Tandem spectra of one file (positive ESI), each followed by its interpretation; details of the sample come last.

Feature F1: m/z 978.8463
**Tall** 441.297 [C28H41O4+]; 560.499 [C36H66NO3+]; 561.504
**Medium** 442.298; 562.504
**Short** 146.977; 311.720; 398.280; 443.307; 498.892; 627.536 [C41H71O4+]; 703.869; 838.819; 846.046
Annotation: Tentative composition C63H112NO6+. tR 649 s.

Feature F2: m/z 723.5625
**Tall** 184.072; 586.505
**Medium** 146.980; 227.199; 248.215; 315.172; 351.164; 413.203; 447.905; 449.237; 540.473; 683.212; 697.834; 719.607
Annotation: A weak lead: PC 30:0, C38H76NO8P, [M+NH4]+. tR 677 s.

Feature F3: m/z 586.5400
**Tall** 264.268 [C18H34N+]; 568.506; 569.512
**Medium** 130.119; 226.947; 253.271; 265.268; 282.280 [C18H36NO+]; 483.311; 550.497; 552.500 [C34H66NO4+ (CH6O lost)]; 583.357; 583.443; 584.338
Annotation: Tentative composition C35H72NO5+. tR 730 s.

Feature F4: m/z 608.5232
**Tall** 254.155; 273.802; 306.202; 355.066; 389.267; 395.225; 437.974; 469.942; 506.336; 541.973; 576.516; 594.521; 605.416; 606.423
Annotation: Tentative composition C35H71NNaO5+. Another ion of the same compound would help confirm this. tR 731 s.

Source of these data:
Organism listed for the study: Homo sapiens
Mass spectrometer: maXis
Preparation in this study: Samples extracted with ethyl acetate or methanol; analysed by LC-MS/MS on a maXis qTOF instrument.
Extract: methanol
Clinical group: cystic fibrosis
Dataset: Lung cysticFibrosis tandemMS
